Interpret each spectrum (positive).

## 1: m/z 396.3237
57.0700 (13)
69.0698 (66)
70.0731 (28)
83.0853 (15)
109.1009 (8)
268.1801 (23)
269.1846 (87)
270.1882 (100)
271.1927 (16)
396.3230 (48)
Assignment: Small ions: 109.1009 C8H13+, 83.0853 C6H11+, 69.0698 C5H9+, 57.0700 C4H9+. RT 9.9 min.

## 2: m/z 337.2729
55.0545 (20) C4H7+
67.0542 (45) C5H7+
69.0698 (38) C5H9+
81.0697 (67) C6H9+
83.0853 (32) C6H11+
95.0853 (63) C7H11+
97.1010 (20) C7H13+
109.1010 (31) C8H13+
231.9542 (38)
337.2725 (100) C21H37O3+ (precursor)
Assignment: Probably MG 18:2, C21H38O4, as [M+H-H2O]+. RT 10.1 min.

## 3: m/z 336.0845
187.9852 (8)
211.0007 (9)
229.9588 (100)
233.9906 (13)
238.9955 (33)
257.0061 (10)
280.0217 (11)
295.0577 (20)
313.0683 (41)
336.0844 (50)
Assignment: Mass differences fit C4H8 to 280.0217. RT 9.9 min.

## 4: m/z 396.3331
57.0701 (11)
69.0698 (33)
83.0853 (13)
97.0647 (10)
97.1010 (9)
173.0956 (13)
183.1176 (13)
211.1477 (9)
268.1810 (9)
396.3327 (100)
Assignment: Best ion formula, uncertain: C28H43O+. What was isolated is the M+1 isotope of that ion. RT 10.1 min.

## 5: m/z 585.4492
109.1009 (100) C8H13+
119.0854 (20) C9H11+
123.0441 (22) C7H7O2+
133.1011 (16) C10H13+
141.0544 (19) C7H9O3+
145.1011 (17) C11H13+
147.1165 (18) C11H15+
189.1638 (19) C14H21+
311.2003 (21) C21H27O2+
329.2097 (60) C21H29O3+
Assignment: Ion C37H61O5+, likely [M+H]+ of C37H60O5; structure open. RT 10.0 min.

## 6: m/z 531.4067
57.0701 (28) C4H9+
69.0698 (6) C5H9+
71.0854 (23) C5H11+
73.0283 (23) C3H5O2+
77.0055 (6) C2H5OS+
85.1010 (15) C6H13+
97.1010 (6) C7H13+
105.0003 (100) C3H5O2S+
111.1165 (4)
345.2075 (4)
Assignment: Likely CCCCCCCCCCCCOC(=O)CCSCCC(=O)OCCCCCCC(O)CCCCC or a close isomer (C30H58O5S, [M+H]+). RT 10.1 min.
Candidates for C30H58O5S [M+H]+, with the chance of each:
Didodecyl 3,3'-sulphinylbispropionate, CCCCCCCCCCCCOC(=O)CC[S+]([O-])CCC(=O)OCCCCCCCCCCCC 0.30
CCCCCCCCCCCCOC(=O)CCSCCC(=O)OCCCCCCC(O)CCCCC 0.05
CCCCCCCCCCCCOC(=O)CCSCC(O)C(=O)OCCCCCCCCCCCC 0.04
CC(C)CCCCCCCCCOC(=O)CC[S+]([O-])CCC(=O)OCCCCCCCCCC(C)C (in silico) 0.03
CCCCCCCCCCCCOC(=O)CCSCCC(=O)OCCCCCCCCCCCCO (in silico) 0.03
none of these 0.55

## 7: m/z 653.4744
57.0701 (3)
81.0698 (6) C6H9+
95.0852 (5) C7H11+
109.1007 (3)
119.0853 (93) C9H11+
120.0885 (3)
317.2077 (42) C18H30NaO3+
318.2123 (5)
373.2347 (13) C21H34NaO4+
653.4722 (100) C39H66NaO6+ (precursor)
Assignment: Ion C39H66NaO6+, likely [M+Na]+ of C39H66O6; structure open. RT 10.1 min.

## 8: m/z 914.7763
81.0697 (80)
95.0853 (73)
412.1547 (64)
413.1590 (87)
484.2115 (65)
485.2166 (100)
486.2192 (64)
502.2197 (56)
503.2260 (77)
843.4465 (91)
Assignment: Composition C57H104NO7+; not identified further. RT 10.0 min.

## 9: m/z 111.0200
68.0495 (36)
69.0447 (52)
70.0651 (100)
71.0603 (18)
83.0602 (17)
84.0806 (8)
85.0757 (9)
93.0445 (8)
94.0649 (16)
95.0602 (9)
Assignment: Unassigned. RT 10.1 min.

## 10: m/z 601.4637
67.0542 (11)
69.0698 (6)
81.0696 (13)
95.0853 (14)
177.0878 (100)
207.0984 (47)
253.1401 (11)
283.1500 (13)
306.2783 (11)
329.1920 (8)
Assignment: Small ions: 95.0853 C7H11+, 81.0696 C6H9+, 69.0698 C5H9+, 67.0542 C5H7+. RT 10.0 min.

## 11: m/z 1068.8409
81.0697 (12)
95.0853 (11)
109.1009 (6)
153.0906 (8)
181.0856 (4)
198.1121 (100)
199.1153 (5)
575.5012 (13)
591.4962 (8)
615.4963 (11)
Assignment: Small ions: 153.0906 C9H13O2+, 109.1009 C8H13+, 95.0853 C7H11+, 81.0697 C6H9+. RT 10.0 min.

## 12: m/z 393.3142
57.0701 (7) C4H9+
69.0698 (35) C5H9+
83.0853 (9) C6H11+
109.1009 (6) C8H13+
182.1173 (5)
253.1581 (5) C18H21O+
267.1737 (7) C19H23O+
268.1816 (71) C19H24O+•
269.1865 (12)
393.3141 (100) C28H41O+ (precursor)
Assignment: [M+H]+ of C28H40O; best candidate, uncertain: Ergosta-4,6,8(14),22-tetraen-3-one, CC(C)C(C)C=CC(C)C1CCC2=C3C=CC4=CC(=O)CCC4(C)C3CCC21C. RT 10.1 min.
Candidates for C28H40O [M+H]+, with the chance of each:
Ergosta-4,6,8(14),22-tetraen-3-one, CC(C)C(C)C=CC(C)C1CCC2=C3C=CC4=CC(=O)CCC4(C)C3CCC21C 0.68
none of these 0.32

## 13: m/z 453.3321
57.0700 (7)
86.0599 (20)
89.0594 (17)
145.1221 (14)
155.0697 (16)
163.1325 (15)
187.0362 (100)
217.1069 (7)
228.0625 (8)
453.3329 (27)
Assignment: Small ions: 163.1325 C8H19O3+, 155.0697 C8H11O3+, 145.1221 C8H17O2+, 89.0594 C4H9O2+, 86.0599 C4H8NO+, 57.0700 C4H9+. RT 10.1 min.

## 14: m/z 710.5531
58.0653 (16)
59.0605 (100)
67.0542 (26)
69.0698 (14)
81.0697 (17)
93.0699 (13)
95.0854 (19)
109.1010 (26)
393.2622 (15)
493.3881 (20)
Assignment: Small ions: 109.1010 C8H13+, 95.0854 C7H11+, 93.0699 C7H9+, 81.0697 C6H9+, 69.0698 C5H9+, 67.0542 C5H7+, 59.0605 C2H7N2+, 58.0653 C3H8N+. RT 9.9 min.

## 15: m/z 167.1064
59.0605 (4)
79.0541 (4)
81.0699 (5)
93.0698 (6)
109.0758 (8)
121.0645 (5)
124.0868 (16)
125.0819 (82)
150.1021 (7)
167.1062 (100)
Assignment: Ion C10H15O2+, likely [M+H]+ of C10H14O2; structure open. RT 10.0 min.

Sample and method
Organism: Alternaria
Instrument: Q Exactive
Study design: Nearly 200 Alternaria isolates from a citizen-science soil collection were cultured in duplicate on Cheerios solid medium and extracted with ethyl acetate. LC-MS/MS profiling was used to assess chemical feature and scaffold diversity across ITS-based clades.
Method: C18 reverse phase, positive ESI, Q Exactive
Material: fungal culture extract
Time: 3 weeks
Extract: ethyl acetate
Dataset: Chemical and Genetic Fungal Diversity
Accession: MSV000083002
